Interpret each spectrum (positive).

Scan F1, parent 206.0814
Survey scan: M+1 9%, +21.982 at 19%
mz=206.0814; RelativeIntensity=5; assignment=precursor,
mz=174.0551; RelativeIntensity=20; assignment=C10H8NO2+ loss of CH4O,
mz=146.0602; RelativeIntensity=100; assignment=C9H8NO+ loss of C2H4O2
Assignment: Best ion formula, uncertain: C11H12NO3+. Estimated probability 0.89. Observed at 10.0 min. Energy setting: 30.
Candidates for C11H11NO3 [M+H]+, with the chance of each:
Methyl oxindole-3-acetate, COC(=O)CC1C(=O)Nc2ccccc21 (13%)
other (87%)

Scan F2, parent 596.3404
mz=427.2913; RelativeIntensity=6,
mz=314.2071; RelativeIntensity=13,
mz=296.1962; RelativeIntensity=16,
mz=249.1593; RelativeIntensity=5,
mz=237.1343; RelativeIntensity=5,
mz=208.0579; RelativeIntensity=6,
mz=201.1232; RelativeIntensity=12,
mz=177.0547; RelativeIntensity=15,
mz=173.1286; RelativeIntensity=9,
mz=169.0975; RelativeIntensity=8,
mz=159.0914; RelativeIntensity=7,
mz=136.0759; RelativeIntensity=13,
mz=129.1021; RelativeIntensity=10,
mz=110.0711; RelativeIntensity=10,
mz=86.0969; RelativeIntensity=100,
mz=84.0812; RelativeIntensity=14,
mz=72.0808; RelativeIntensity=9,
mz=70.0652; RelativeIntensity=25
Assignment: Fragments with one fitting formula: 173.1286 C8H17N2O2+, 169.0975 C8H13N2O2+, 159.0914 C10H11N2+, 136.0759 C8H10NO+, 129.1021 C6H13N2O+, 110.0711 C5H8N3+, 86.0969 C5H12N+, 84.0812 C5H10N+, 72.0808 C4H10N+, 70.0652 C4H8N+. Commonly read as 86.0969 (leucine or isoleucine immonium), 70.0652 (proline immonium), though other structures fit. Candidate ion formulas, none certain: C27H46N7O8+, score 0.16. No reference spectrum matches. The spectrum may be mixed. Observed at 9.5 min. Energy setting: 30.

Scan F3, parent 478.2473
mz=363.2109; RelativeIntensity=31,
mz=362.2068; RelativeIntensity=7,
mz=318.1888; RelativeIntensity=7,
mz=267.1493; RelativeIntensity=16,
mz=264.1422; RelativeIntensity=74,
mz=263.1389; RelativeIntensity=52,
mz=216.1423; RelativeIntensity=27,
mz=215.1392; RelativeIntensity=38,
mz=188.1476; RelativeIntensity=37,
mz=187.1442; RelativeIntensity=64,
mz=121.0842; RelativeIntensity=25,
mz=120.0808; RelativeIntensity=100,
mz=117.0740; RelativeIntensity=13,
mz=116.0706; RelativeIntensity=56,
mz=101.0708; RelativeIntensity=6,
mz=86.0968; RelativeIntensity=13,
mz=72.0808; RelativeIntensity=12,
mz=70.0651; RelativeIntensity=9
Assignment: Fragments with one fitting formula: 120.0808 C8H10N+, 116.0706 C5H10NO2+, 101.0708 C4H9N2O+, 86.0968 C5H12N+, 72.0808 C4H10N+, 70.0651 C4H8N+. Commonly read as 120.0808 (phenylalanine immonium), though other structures fit. No formula scored well. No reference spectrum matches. The spectrum may be mixed. Observed at 9.6 min. Energy setting: 30.

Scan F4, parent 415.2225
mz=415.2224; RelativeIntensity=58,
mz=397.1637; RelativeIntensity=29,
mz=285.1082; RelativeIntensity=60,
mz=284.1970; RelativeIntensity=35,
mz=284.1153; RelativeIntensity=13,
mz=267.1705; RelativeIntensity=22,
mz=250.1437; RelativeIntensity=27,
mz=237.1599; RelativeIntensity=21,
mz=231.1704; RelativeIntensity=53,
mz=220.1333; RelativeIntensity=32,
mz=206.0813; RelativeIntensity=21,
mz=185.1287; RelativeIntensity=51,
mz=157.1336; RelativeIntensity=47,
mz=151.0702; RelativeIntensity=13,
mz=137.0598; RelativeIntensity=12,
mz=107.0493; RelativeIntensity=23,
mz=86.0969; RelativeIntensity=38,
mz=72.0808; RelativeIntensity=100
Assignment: Fragments with one fitting formula: 157.1336 C8H17N2O+, 137.0598 C8H9O2+, 107.0493 C7H7O+, 86.0969 C5H12N+, 72.0808 C4H10N+. Commonly read as 86.0969 (leucine or isoleucine immonium), though other structures fit. No formula scored well. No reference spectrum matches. The spectrum may be mixed. Observed at 9.8 min. Energy setting: 30.

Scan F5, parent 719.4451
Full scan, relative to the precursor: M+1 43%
mz=719.4465; RelativeIntensity=100; assignment=precursor,
mz=460.2594; RelativeIntensity=5,
mz=432.2615; RelativeIntensity=5; assignment=C22H34N5O4+,
mz=304.1300; RelativeIntensity=6,
mz=276.1350; RelativeIntensity=6; assignment=C14H18N3O3+,
mz=260.1981; RelativeIntensity=5,
mz=259.1803; RelativeIntensity=9; assignment=C16H23N2O+,
mz=242.1508; RelativeIntensity=7; assignment=C11H20N3O3+,
mz=219.1128; RelativeIntensity=15; assignment=C12H15N2O2+,
mz=191.1181; RelativeIntensity=20; assignment=C11H15N2O+,
mz=147.1129; RelativeIntensity=11; assignment=C6H15N2O2+,
mz=130.0863; RelativeIntensity=5; assignment=C6H12NO2+,
mz=129.1025; RelativeIntensity=12; assignment=C6H13N2O+,
mz=120.0808; RelativeIntensity=24; assignment=C8H10N+,
mz=86.0969; RelativeIntensity=33; assignment=C5H12N+,
mz=84.0814; RelativeIntensity=10; assignment=C5H10N+,
mz=72.0808; RelativeIntensity=5; assignment=C4H10N+,
mz=70.0652; RelativeIntensity=10; assignment=C4H8N+
Assignment: C35H59N8O8+; most likely C35H58N8O8 as [M+H]+. No structure assigned. Likely class: Polypeptides. Estimated probability 0.81. Observed at 9.3 min. Energy setting: 30.

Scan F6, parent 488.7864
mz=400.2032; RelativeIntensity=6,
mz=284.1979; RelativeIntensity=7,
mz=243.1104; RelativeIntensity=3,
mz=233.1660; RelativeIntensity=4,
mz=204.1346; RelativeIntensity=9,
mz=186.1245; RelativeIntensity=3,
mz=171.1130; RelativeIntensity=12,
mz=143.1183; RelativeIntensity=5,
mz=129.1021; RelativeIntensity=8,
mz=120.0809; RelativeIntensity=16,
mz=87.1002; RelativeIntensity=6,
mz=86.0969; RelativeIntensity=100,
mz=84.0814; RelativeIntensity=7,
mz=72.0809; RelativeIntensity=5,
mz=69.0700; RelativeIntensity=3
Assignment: Fragments with one fitting formula: 171.1130 C8H15N2O2+, 143.1183 C7H15N2O+, 129.1021 C6H13N2O+, 120.0809 C8H10N+, 86.0969 C5H12N+, 72.0809 C4H10N+. Commonly read as 120.0809 (phenylalanine immonium), 86.0969 (leucine or isoleucine immonium), though other structures fit. No formula scored well. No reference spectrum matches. The spectrum may be mixed. Observed at 9.7 min. Energy setting: 30.

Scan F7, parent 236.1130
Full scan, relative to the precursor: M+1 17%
mz=159.0654; RelativeIntensity=100; assignment=C7H11O4+ loss of C2H7NO2,
mz=119.2671; RelativeIntensity=4,
mz=74.7233; RelativeIntensity=3,
mz=57.0337; RelativeIntensity=7; assignment=C3H5O+
Assignment: Tentatively triacetin, CC(=O)OCC(COC(C)=O)OC(C)=O (C9H14O6, [M+NH4]+). A better scan would help confirm this. Estimated probability 0.56. Observed at 9.3 min. Energy setting: 30.
Candidates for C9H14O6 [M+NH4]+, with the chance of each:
triacetin, CC(=O)OCC(COC(C)=O)OC(C)=O (56%)
other (44%)

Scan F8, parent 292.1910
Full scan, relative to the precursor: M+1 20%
mz=292.1911; RelativeIntensity=100; assignment=precursor,
mz=257.1378; RelativeIntensity=2,
mz=230.1545; RelativeIntensity=5; assignment=C15H20NO+ loss of C2H6O2,
mz=162.0920; RelativeIntensity=1; assignment=C10H12NO+,
mz=86.0971; RelativeIntensity=1; assignment=C5H12N+,
mz=73.0486; RelativeIntensity=1,
mz=73.0446; RelativeIntensity=1
Assignment: Best ion formula, uncertain: C17H26NO3+. Estimated probability 0.84. Observed at 9.9 min. Energy setting: 30.

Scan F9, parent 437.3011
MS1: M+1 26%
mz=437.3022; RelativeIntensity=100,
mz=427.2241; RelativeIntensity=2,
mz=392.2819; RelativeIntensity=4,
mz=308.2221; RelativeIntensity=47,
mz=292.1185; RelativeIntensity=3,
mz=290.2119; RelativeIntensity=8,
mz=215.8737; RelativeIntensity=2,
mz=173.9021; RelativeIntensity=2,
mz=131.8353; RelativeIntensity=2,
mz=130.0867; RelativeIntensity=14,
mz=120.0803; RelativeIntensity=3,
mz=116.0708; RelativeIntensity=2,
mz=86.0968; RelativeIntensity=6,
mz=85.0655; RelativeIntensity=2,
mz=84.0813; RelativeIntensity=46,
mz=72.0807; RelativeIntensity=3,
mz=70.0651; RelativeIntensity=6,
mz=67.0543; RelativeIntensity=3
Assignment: Candidate ion formulas, none certain: C24H41N2O5+, score 0.87. If C24H41N2O5+: fragments: 308.2221 C18H30NO3+, 290.2119 C18H28NO2+, 130.0867 C6H12NO2+, 120.0803 C8H10N+, 116.0708 C5H10NO2+, 86.0968 C5H12N+, 85.0655 C5H9O+, 84.0813 C5H10N+, 72.0807 C4H10N+, 70.0651 C4H8N+, 67.0543 C5H7+. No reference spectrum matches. Observed at 10.0 min. Energy setting: 30.

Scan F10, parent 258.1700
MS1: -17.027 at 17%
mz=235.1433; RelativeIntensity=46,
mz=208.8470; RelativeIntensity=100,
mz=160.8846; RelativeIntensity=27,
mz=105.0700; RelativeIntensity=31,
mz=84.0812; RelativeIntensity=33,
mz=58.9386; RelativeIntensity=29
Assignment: Composition C13H24NO4+; not identified further. This ion alone may not settle the call. Much of the strong signal is not assigned to this ion. Observed at 9.4 min. Energy setting: 30.

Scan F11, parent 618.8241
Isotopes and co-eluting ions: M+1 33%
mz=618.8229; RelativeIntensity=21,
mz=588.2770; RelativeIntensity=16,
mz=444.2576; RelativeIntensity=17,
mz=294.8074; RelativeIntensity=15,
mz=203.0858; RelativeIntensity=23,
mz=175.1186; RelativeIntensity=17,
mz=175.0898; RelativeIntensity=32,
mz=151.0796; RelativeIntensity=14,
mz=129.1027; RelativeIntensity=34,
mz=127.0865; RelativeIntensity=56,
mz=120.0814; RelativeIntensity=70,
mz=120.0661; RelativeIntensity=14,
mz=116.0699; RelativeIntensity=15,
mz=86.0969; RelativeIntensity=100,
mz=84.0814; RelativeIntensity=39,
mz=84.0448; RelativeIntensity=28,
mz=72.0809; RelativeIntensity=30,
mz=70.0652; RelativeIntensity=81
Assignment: Fragments with one fitting formula: 129.1027 C6H13N2O+, 127.0865 C6H11N2O+, 120.0661 C4H10NO3+, 86.0969 C5H12N+, 84.0814 C5H10N+, 84.0448 C4H6NO+, 72.0809 C4H10N+, 70.0652 C4H8N+. Commonly read as 86.0969 (leucine or isoleucine immonium), 84.0814 (lysine or pipecolate immonium), 84.0448 (glutamate or glutamine fragment), though other structures fit. No formula scored well. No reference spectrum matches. Observed at 10.1 min. Energy setting: 30.

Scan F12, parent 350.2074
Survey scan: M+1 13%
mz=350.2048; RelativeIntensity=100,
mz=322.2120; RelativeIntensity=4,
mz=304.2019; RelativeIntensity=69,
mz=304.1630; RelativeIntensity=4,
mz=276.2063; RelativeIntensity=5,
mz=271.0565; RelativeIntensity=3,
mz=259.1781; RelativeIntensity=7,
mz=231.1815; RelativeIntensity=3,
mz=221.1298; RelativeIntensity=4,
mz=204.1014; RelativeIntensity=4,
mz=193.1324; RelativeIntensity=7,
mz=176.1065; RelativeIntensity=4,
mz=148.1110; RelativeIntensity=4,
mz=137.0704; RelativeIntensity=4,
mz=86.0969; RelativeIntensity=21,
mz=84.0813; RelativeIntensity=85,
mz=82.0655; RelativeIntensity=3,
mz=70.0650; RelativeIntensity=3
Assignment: Mass differences fit CH2O2 to 304.2019. Candidate ion formulas, none certain: C18H28N3O4+, score 0.97. The first would be C18H27N3O4 as [M+H]+. If C18H28N3O4+: assigned ions: 322.2120 C17H28N3O3+, 304.2019 C17H26N3O2+, 204.1014 C12H14NO2+, 176.1065 C11H14NO+, 137.0704 C7H9N2O+, 86.0969 C5H12N+, 84.0813 C5H10N+. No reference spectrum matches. Observed at 10.1 min. Energy setting: 30.

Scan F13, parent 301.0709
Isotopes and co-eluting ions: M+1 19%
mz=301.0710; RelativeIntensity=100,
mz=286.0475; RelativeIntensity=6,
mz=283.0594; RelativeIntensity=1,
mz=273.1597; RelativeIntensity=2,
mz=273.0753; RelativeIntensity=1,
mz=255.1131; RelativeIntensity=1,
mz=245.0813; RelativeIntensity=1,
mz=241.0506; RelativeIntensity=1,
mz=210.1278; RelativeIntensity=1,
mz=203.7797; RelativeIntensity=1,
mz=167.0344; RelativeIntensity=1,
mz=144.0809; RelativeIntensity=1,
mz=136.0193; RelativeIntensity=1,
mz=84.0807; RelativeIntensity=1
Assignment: Mass differences fit H2O to 283.0594, CO to 273.0753, C2H4O2 to 241.0506. Fragments with one fitting formula: 84.0807 C5H10N+. Commonly read as 84.0807 (lysine or pipecolate immonium), though other structures fit. No formula scored well. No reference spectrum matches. Observed at 10.1 min. Energy setting: 30.

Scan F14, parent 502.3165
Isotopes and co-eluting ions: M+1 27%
mz=502.3170; RelativeIntensity=100; assignment=precursor,
mz=492.9247; RelativeIntensity=1,
mz=484.3045; RelativeIntensity=3,
mz=458.3268; RelativeIntensity=2; assignment=C28H44NO4+ loss of CO2,
mz=173.1331; RelativeIntensity=1; assignment=C13H17+,
mz=171.1157; RelativeIntensity=1,
mz=159.1171; RelativeIntensity=1; assignment=C12H15+,
mz=147.1173; RelativeIntensity=1; assignment=C11H15+,
mz=145.1015; RelativeIntensity=1; assignment=C11H13+,
mz=121.1010; RelativeIntensity=1; assignment=C9H13+,
mz=120.0813; RelativeIntensity=1; assignment=C8H10N+,
mz=110.0713; RelativeIntensity=1,
mz=107.0855; RelativeIntensity=1; assignment=C8H11+,
mz=91.9805; RelativeIntensity=1,
mz=86.0971; RelativeIntensity=4; assignment=C5H12N+,
mz=84.0813; RelativeIntensity=1; assignment=C5H10N+,
mz=72.0808; RelativeIntensity=2; assignment=C4H10N+,
mz=70.0654; RelativeIntensity=1; assignment=C4H8N+
Assignment: Best ion formula, uncertain: C29H44NO6+. A better scan would help confirm this. Estimated probability 0.81. Observed at 10.0 min. Energy setting: 30.

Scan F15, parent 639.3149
mz=639.3195; RelativeIntensity=53; assignment=precursor,
mz=474.2387; RelativeIntensity=42,
mz=403.2018; RelativeIntensity=23; assignment=C17H31N4O5S+,
mz=361.1531; RelativeIntensity=22; assignment=C19H23NO6+•,
mz=327.2030; RelativeIntensity=41; assignment=C15H27N4O4+,
mz=254.1510; RelativeIntensity=52; assignment=C12H20N3O3+,
mz=237.1230; RelativeIntensity=23; assignment=C12H17N2O3+,
mz=208.1861; RelativeIntensity=34,
mz=197.1287; RelativeIntensity=23; assignment=C10H17N2O2+,
mz=166.0861; RelativeIntensity=25; assignment=C9H12NO2+,
mz=161.0746; RelativeIntensity=25; assignment=C6H13N2OS+,
mz=120.0806; RelativeIntensity=24; assignment=C8H10N+,
mz=104.0530; RelativeIntensity=61; assignment=C4H10NS+,
mz=86.0969; RelativeIntensity=100; assignment=C5H12N+,
mz=84.0811; RelativeIntensity=23; assignment=C5H10N+,
mz=72.0806; RelativeIntensity=36; assignment=C4H10N+,
mz=70.0651; RelativeIntensity=53; assignment=C4H8N+,
mz=56.0497; RelativeIntensity=23; assignment=C3H6N+
Assignment: C29H47N6O8S+; most likely C29H46N6O8S as [M+H]+. No structure assigned. Estimated probability 0.76. The spectrum may be mixed. Observed at 10.0 min. Energy setting: 30.

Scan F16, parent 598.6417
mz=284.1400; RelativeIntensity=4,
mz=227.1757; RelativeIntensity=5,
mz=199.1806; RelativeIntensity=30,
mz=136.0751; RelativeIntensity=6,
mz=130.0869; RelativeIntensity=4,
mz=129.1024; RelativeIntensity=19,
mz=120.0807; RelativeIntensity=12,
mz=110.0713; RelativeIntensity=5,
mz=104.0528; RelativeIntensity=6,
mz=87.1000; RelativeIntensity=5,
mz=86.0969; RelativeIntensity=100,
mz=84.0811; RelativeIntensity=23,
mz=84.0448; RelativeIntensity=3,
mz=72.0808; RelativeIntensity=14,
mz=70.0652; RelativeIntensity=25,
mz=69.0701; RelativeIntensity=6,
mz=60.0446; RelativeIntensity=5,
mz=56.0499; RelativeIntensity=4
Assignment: Fragments with one fitting formula: 129.1024 C6H13N2O+, 120.0807 C8H10N+, 86.0969 C5H12N+, 84.0811 C5H10N+, 72.0808 C4H10N+, 70.0652 C4H8N+, 69.0701 C5H9+. Commonly read as 86.0969 (leucine or isoleucine immonium), 84.0811 (lysine or pipecolate immonium), 70.0652 (proline immonium), though other structures fit. No formula scored well. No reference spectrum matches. The spectrum may be mixed. Observed at 9.5 min. Energy setting: 30.

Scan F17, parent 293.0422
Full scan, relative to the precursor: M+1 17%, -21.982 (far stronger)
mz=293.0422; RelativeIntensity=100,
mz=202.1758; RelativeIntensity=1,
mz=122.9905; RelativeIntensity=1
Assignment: Composition C15H10NaO5+; not identified further. This ion alone may not settle the call. Observed at 10.0 min. Energy setting: 30.

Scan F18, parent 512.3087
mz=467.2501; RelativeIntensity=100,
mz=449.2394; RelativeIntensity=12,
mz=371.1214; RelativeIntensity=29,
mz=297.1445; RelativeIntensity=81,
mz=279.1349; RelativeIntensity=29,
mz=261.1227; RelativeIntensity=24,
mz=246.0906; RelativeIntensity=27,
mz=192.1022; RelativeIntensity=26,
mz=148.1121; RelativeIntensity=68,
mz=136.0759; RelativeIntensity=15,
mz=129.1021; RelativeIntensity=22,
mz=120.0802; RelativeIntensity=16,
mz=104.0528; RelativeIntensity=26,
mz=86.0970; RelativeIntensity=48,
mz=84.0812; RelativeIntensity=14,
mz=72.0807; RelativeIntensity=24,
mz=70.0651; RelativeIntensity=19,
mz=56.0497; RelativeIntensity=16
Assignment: Mass differences fit C2H7N to 467.2501. Fragments with one fitting formula: 148.1121 C10H14N+, 136.0759 C8H10NO+, 129.1021 C6H13N2O+, 86.0970 C5H12N+, 84.0812 C5H10N+, 72.0807 C4H10N+, 70.0651 C4H8N+, 56.0497 C3H6N+. Commonly read as 86.0970 (leucine or isoleucine immonium), 70.0651 (proline immonium), though other structures fit. No formula scored well. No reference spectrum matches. The spectrum may be mixed. Observed at 9.9 min. Energy setting: 30.

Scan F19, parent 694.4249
mz=694.4286; RelativeIntensity=74; assignment=precursor,
mz=563.3260; RelativeIntensity=19,
mz=492.2937; RelativeIntensity=13; assignment=C23H38N7O5+,
mz=440.2868; RelativeIntensity=12; assignment=C21H38N5O5+,
mz=361.1974; RelativeIntensity=27; assignment=C16H29N2O7+,
mz=344.1703; RelativeIntensity=10; assignment=C16H26NO7+,
mz=341.2192; RelativeIntensity=14,
mz=251.1508; RelativeIntensity=31; assignment=C12H19N4O2+,
mz=242.1505; RelativeIntensity=11; assignment=C11H20N3O3+,
mz=227.1759; RelativeIntensity=13; assignment=C12H23N2O2+,
mz=223.1561; RelativeIntensity=26; assignment=C11H19N4O+,
mz=199.1809; RelativeIntensity=17; assignment=C11H23N2O+,
mz=129.1025; RelativeIntensity=19; assignment=C6H13N2O+,
mz=110.0712; RelativeIntensity=43; assignment=C5H8N3+,
mz=86.0969; RelativeIntensity=100; assignment=C5H12N+,
mz=84.0815; RelativeIntensity=16; assignment=C5H10N+,
mz=72.0809; RelativeIntensity=16; assignment=C4H10N+,
mz=70.0653; RelativeIntensity=24; assignment=C4H8N+
Assignment: C32H56N9O8+; most likely C32H55N9O8 as [M+H]+. No structure assigned. Estimated probability 0.86. The spectrum may be mixed. Observed at 9.8 min. Energy setting: 30.

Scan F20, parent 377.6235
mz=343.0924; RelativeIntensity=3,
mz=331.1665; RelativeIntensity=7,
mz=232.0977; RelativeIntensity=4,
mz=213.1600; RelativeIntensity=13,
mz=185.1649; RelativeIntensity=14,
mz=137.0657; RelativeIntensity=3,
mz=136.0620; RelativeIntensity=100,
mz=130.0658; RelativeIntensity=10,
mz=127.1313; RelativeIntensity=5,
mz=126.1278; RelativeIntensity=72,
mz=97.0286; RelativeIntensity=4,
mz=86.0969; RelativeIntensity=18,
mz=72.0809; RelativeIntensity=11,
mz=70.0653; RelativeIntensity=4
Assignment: Fragments with one fitting formula: 136.0620 C5H6N5+, 126.1278 C8H16N+, 86.0969 C5H12N+, 72.0809 C4H10N+. Commonly read as 136.0620 (protonated adenine), 86.0969 (leucine or isoleucine immonium), though other structures fit. No formula scored well. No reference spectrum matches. The spectrum may be mixed. Observed at 9.9 min. Energy setting: 30.

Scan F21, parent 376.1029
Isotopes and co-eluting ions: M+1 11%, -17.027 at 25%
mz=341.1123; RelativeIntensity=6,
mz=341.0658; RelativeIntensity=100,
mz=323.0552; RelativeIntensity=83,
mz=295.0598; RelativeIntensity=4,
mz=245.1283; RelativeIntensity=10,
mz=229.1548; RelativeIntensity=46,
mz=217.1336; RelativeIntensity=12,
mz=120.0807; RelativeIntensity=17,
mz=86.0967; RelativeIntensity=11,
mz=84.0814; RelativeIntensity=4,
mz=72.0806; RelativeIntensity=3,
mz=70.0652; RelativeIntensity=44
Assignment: Mass differences fit H2O + NH3 to 341.0658. Fragments with one fitting formula: 120.0807 C8H10N+, 86.0967 C5H12N+, 70.0652 C4H8N+. Commonly read as 120.0807 (phenylalanine immonium), 70.0652 (proline immonium), though other structures fit. No formula scored well. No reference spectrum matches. Observed at 9.4 min. Energy setting: 30.

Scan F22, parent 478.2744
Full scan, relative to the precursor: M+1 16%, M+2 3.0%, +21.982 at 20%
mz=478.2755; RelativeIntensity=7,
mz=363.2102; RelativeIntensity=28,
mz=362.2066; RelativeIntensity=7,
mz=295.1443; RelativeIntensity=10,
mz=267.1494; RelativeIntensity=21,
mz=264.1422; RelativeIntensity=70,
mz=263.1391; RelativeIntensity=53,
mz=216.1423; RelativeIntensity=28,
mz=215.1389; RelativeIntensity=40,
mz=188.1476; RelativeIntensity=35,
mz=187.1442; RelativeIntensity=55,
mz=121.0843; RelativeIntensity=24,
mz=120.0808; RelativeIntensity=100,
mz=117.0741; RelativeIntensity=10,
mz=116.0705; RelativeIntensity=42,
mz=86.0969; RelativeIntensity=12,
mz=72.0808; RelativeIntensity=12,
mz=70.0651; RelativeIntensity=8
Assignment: C24H37N4O6+; most likely C24H36N4O6 as [M+H]+. No structure assigned. Likely class: Polypeptides. The selected precursor is its M+1 isotope peak. Estimated probability 0.93. Observed at 9.6 min. Energy setting: 30.

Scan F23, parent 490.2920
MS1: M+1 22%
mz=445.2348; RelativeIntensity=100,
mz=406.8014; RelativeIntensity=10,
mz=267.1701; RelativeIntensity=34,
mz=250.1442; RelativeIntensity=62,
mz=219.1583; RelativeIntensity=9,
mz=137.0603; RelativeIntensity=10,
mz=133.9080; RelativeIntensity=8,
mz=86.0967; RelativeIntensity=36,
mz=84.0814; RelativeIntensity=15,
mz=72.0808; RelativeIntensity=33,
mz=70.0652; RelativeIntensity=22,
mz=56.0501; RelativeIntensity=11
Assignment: Mass differences fit C2H7N to 445.2348. Fragments with one fitting formula: 137.0603 C8H9O2+, 86.0967 C5H12N+, 72.0808 C4H10N+, 70.0652 C4H8N+. Commonly read as 86.0967 (leucine or isoleucine immonium), 70.0652 (proline immonium), though other structures fit. Candidate ion formulas, none certain: C26H40N3O6+, score 0.16. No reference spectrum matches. Observed at 10.0 min. Energy setting: 30.

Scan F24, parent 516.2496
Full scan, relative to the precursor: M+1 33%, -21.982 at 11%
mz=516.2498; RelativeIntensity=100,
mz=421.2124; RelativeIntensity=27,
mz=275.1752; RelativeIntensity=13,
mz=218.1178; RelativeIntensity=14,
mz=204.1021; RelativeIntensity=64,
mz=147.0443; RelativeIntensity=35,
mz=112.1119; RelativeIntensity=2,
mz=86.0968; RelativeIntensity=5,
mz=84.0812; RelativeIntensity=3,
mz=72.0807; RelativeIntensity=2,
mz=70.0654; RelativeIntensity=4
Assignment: Candidate ion formulas, none certain: C30H34N3O5+, score 0.56. The first would be C30H33N3O5 as [M+H]+. If C30H34N3O5+: fragment formulas: 421.2124 C25H29N2O4+, 275.1752 C16H23N2O2+, 218.1178 C13H16NO2+, 204.1021 C12H14NO2+, 147.0443 C9H7O2+, 86.0968 C5H12N+, 84.0812 C5H10N+, 70.0654 C4H8N+. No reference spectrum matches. Observed at 9.3 min. Energy setting: 30.

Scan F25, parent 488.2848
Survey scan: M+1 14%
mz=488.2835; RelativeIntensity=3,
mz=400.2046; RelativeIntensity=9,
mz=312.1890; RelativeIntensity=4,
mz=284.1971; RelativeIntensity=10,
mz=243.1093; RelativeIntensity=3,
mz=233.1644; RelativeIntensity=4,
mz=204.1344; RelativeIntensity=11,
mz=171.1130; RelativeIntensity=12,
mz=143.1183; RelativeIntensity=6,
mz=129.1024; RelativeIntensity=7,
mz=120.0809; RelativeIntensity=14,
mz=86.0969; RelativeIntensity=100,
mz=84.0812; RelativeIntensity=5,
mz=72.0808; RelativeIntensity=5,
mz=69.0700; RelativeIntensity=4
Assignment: Fragments with one fitting formula: 171.1130 C8H15N2O2+, 143.1183 C7H15N2O+, 129.1024 C6H13N2O+, 120.0809 C8H10N+, 86.0969 C5H12N+, 84.0812 C5H10N+, 72.0808 C4H10N+. Commonly read as 86.0969 (leucine or isoleucine immonium), though other structures fit. No formula scored well. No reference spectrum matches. Observed at 9.7 min. Energy setting: 30.

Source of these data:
Acquired on: Thermo Q Exactive Orbitrap
Study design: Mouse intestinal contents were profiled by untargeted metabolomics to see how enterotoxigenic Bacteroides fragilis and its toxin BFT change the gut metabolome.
Run type: pooled QC
Sample: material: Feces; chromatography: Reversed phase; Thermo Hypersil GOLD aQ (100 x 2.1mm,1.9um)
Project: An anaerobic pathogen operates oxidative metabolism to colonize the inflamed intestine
